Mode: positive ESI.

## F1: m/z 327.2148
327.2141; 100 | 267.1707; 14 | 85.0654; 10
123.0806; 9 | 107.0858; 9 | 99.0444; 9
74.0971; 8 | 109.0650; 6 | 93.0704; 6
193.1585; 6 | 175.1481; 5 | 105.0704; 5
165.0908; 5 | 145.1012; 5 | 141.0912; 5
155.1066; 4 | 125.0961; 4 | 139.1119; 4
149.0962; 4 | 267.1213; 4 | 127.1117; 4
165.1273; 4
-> Small ions: 123.0806 C8H11O+, 109.0650 C7H9O+, 107.0858 C8H11+, 99.0444 C5H7O2+, 85.0654 C5H9O+. No confident formula. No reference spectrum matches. RT = 162 s

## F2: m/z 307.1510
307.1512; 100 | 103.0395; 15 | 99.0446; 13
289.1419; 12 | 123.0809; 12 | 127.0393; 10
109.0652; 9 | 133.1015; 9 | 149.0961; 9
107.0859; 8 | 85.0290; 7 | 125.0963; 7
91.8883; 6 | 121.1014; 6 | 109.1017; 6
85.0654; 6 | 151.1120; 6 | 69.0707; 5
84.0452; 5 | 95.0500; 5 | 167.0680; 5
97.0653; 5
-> Losses from the precursor: H2O to 289.1419. Ion formula probably C15H24NaO5+. A better scan would help confirm this. RT = 169 s

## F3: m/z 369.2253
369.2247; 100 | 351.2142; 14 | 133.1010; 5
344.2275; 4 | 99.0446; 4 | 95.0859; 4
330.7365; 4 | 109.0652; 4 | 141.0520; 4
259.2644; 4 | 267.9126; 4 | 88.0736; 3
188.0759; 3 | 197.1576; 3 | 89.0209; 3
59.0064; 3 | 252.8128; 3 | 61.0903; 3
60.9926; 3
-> Likely formula C18H34O6 ([M+Na]+, ion C18H34NaO6+). A better scan would help confirm this. RT = 163 s.
Possible structures for C18H34O6 [M+Na]+ (probability): Sorbitan monolaurate, CCCCCCCCCCCC(=O)OCC(O)C1OCC(O)C1O, p=22%; something else, p=78%

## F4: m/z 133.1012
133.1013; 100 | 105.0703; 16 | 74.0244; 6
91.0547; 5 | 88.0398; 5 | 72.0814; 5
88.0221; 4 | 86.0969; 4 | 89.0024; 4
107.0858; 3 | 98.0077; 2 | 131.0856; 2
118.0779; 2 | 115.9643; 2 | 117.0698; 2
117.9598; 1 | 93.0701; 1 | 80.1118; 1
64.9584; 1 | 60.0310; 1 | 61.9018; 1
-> Losses from the precursor: C2H4 to 105.0703, C3H6 to 91.0547. Small ions: 131.0856 C10H11+, 117.0698 C9H9+, 107.0858 C8H11+, 105.0703 C8H9+, 91.0547 C7H7+. Commonly read as 91.0547 (benzyl or tropylium), though other structures fit. No confident formula. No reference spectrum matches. RT = 174 s

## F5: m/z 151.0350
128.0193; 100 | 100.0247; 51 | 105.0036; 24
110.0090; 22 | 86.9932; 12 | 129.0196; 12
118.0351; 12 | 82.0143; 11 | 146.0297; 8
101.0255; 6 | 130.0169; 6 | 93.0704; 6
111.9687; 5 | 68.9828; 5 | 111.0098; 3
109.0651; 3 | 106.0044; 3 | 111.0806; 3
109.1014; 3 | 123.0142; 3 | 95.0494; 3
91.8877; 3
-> Likely magnesium adduct ion: MgC5H7N2O2+. RT = 163 s

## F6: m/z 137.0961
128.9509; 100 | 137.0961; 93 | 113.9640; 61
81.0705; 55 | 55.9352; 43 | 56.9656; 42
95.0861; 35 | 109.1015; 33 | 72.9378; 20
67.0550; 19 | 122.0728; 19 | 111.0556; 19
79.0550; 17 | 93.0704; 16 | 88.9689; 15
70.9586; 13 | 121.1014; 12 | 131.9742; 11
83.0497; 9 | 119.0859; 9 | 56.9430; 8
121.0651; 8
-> Losses from the precursor: CO to 109.1015, C2H2O to 95.0861. Fragment formulas: 109.1015 C8H13+, 95.0861 C7H11+, 93.0704 C7H9+, 81.0705 C6H9+, 79.0550 C6H7+, 67.0550 C5H7+. Likely formula C9H12O ([M+H]+, ion C9H13O+). RT = 175 s

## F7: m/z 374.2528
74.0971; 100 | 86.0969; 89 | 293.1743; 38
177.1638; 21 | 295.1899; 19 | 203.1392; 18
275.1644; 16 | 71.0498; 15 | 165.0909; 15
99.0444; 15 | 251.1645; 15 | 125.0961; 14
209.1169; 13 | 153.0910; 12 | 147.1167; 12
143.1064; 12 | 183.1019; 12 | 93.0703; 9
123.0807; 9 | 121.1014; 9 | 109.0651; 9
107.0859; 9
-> Ion formula probably C19H36NO6+. A better scan would help confirm this. RT = 165 s

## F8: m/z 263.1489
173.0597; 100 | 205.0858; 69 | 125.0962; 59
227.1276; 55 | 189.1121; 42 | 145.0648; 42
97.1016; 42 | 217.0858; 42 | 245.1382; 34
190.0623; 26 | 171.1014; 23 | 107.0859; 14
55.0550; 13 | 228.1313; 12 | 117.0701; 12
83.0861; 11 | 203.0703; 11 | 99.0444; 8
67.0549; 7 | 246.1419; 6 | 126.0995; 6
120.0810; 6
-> Losses from the precursor: H2O to 245.1382, 2 H2O to 227.1276, C6H12O6 to 83.0861. Assigned ions: 227.1276 C12H19O4+, 189.1121 C9H17O4+, 145.0648 C10H9O+, 125.0962 C8H13O+. Ion formula C12H23O6+; adduct and structure open. RT = 176 s

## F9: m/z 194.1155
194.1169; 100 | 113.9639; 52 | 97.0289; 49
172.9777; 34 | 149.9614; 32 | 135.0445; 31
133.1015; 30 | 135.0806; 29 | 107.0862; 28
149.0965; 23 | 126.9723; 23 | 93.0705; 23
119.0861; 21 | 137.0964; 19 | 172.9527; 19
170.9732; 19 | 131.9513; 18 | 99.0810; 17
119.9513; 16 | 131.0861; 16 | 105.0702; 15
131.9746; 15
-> Ion formula probably C9H17NNaO2+. Another ion of the same compound would help confirm this. Some main peaks are unassigned, so the spectrum may be mixed. RT = 166 s

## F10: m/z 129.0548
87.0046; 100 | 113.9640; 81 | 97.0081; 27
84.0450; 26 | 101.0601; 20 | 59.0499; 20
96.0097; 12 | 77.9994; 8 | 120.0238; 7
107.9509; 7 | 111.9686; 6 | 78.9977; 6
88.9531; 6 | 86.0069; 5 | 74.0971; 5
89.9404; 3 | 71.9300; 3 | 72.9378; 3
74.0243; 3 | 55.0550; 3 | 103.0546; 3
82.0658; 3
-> Losses from the precursor: CO to 101.0601. Ion formula C6H9O3+; adduct and structure open. A better scan would help confirm this. Some main peaks are unassigned, so the spectrum may be mixed. RT = 165 s

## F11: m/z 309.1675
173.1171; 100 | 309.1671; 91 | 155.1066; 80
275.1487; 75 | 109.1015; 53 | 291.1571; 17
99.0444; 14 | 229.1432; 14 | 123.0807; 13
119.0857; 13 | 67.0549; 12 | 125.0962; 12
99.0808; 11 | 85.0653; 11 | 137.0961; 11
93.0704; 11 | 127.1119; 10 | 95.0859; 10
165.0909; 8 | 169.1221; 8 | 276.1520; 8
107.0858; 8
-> Losses from the precursor: H2O to 291.1571. Fragment formulas: 173.1171 C9H17O3+, 155.1066 C9H15O2+, 109.1015 C8H13+. Ion formula probably C15H26NaO5+. RT = 164 s

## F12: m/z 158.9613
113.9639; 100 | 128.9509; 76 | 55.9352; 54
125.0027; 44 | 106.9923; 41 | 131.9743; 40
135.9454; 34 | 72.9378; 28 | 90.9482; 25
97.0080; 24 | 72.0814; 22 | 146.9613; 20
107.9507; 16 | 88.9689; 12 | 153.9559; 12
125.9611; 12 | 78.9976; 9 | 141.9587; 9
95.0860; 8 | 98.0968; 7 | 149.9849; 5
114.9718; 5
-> Reads as inorganic or metal-containing ion. RT = 163 s

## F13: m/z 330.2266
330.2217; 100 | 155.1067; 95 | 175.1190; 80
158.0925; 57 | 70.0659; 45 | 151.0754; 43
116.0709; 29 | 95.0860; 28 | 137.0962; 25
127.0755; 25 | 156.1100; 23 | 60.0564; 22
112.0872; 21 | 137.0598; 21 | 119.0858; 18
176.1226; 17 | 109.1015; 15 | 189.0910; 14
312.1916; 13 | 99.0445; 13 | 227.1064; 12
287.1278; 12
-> Ion formula probably C17H32NO5+. A better scan would help confirm this. RT = 166 s

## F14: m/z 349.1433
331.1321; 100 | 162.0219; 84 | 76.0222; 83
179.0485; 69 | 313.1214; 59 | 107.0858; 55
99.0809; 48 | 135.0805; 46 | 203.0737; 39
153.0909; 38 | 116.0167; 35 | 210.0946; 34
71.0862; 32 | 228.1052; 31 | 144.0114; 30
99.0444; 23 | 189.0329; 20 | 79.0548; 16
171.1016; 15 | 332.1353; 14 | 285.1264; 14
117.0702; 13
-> Fragments: 331.1321 C14H23N2O5S+, 162.0219 C5H8NO3S+, 76.0222 C2H6NS+. Likely formula C14H24N2O6S ([M+H]+, ion C14H25N2O6S+). RT = 169 s.
Possible structures for C14H24N2O6S [M+H]+ (probability): CCCCCC(=O)C(CC(=O)O)SCC(N)C(=O)NCC(=O)O (in silico), p=10%; something else, p=90%

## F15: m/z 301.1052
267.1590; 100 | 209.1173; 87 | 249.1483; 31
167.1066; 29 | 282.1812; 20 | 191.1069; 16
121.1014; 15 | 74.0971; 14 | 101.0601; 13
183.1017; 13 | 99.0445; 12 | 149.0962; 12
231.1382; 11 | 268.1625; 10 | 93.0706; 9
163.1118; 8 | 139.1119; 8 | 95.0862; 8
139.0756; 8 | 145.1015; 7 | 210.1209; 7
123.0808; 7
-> Small ions: 163.1118 C11H15O+, 149.0962 C10H13O+, 121.1014 C9H13+, 101.0601 C5H9O2+, 99.0445 C5H7O2+. No confident formula. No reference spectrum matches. RT = 177 s

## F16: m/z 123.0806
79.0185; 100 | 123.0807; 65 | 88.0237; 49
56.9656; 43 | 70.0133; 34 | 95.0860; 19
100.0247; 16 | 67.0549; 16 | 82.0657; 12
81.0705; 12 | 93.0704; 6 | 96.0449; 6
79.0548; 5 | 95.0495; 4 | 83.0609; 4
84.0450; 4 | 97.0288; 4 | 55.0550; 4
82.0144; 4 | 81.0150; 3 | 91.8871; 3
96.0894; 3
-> Losses from the precursor: CO to 95.0860, C2H2O to 81.0705. Peaks explained: 95.0860 C7H11+, 79.0185 C5H3O+. Likely formula C8H10O ([M+H]+, ion C8H11O+). RT = 167 s

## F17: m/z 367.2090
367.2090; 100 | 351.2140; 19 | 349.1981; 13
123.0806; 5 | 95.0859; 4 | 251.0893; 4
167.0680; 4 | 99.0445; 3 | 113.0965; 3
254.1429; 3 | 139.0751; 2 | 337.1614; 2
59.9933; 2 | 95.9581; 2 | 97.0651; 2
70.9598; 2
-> Losses from the precursor: H2O to 349.1981. Ion formula probably C18H32NaO6+. RT = 169 s

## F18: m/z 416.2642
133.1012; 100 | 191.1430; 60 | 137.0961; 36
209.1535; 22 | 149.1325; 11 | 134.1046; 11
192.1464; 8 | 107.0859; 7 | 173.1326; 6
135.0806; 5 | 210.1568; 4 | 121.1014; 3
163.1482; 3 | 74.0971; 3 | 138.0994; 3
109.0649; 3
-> Fragments: 209.1535 C13H21O2+, 191.1430 C13H19O+, 137.0961 C9H13O+, 133.1012 C10H13+. Likely formula C21H34O7 ([M+NH4]+, ion C21H38NO7+). RT = 174 s

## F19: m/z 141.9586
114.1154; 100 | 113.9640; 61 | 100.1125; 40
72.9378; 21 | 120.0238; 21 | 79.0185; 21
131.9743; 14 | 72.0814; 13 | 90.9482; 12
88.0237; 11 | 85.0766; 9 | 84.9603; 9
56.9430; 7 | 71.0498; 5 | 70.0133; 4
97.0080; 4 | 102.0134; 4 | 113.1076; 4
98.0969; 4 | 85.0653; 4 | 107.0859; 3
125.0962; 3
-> Likely iron adduct ion: FeC3H4NO2+. A better scan would help confirm this. RT = 168 s

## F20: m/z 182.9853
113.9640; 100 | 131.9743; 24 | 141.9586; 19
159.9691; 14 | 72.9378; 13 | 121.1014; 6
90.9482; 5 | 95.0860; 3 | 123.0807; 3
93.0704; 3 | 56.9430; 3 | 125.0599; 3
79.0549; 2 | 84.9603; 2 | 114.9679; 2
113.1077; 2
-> Reads as inorganic or metal-containing ion. RT = 175 s

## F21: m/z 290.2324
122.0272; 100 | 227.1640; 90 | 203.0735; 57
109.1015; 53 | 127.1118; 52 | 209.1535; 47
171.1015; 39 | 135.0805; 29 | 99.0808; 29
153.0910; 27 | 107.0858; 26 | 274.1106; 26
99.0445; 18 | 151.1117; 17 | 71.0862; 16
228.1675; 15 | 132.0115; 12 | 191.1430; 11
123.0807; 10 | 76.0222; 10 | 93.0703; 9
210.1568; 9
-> Fragment formulas: 227.1640 C13H23O3+, 127.1118 C8H15O+, 109.1015 C8H13+. Likely formula C15H28O4 ([M+NH4]+, ion C15H32NO4+). RT = 169 s

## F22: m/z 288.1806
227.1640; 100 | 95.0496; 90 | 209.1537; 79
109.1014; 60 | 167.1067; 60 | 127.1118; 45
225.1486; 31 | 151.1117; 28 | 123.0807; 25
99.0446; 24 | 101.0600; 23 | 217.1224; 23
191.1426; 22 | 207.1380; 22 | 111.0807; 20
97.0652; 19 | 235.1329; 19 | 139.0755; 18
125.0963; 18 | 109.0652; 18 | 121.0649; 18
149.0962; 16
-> Peaks explained: 227.1640 C13H23O3+, 95.0496 C6H7O+. Likely formula C14H22O5 ([M+NH4]+, ion C14H26NO5+). RT = 168 s

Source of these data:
Species: Homo sapiens
Acquired on: Q Exactive
Study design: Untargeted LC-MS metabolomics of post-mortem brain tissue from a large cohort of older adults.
Material: brain tissue
Title: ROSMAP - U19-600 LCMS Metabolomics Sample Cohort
